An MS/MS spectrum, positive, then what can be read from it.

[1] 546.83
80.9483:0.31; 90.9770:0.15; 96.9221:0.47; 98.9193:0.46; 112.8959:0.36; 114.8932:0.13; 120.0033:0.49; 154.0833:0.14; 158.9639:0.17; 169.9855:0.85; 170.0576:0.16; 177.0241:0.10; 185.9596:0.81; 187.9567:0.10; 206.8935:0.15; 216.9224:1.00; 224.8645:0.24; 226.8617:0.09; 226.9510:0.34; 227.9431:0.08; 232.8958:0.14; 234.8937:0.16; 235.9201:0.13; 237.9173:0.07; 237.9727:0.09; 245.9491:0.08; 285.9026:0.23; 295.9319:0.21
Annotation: Reads as inorganic or metal-containing ion. Estimated probability 0.80. It comes off at 164 s.

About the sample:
Organism or sample type: Theonella swinhoei
MS platform: Q Exactive
Study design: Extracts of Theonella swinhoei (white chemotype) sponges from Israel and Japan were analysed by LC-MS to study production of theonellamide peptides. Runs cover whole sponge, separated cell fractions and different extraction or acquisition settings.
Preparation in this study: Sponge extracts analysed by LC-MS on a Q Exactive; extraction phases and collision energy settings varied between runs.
Run details: material: sponge tissue
Project: Theonella swinhoei (white chemotype)
Repository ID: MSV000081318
